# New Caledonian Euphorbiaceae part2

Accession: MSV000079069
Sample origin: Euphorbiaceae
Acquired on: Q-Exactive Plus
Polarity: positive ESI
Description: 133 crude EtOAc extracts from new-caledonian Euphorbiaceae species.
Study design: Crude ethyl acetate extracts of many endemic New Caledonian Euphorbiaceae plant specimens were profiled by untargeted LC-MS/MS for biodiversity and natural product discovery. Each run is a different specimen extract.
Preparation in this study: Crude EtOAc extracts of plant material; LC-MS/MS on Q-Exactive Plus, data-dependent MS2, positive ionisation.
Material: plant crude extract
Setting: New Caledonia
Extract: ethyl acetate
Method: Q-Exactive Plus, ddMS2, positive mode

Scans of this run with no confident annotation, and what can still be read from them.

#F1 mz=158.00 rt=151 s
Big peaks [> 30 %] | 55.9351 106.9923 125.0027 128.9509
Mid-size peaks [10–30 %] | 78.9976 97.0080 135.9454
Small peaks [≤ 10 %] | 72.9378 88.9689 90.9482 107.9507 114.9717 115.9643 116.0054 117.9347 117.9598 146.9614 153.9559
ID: Likely inorganic or metal-containing ion. (p = 0.80)

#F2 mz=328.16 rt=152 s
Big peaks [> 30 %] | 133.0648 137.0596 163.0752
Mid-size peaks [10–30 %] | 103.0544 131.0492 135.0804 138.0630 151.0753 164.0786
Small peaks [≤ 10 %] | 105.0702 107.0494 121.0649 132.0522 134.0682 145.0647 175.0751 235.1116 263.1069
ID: Small ions: 121.0649 C8H9O+, 105.0702 C8H9+, 103.0544 C8H7+. No confident formula. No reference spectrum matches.

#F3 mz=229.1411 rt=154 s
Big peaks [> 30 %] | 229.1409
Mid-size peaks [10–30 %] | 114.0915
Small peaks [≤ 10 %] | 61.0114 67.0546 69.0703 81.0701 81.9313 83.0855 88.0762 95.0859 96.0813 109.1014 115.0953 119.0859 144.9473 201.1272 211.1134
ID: Small ions: 96.0813 C6H10N+. No confident formula. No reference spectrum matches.
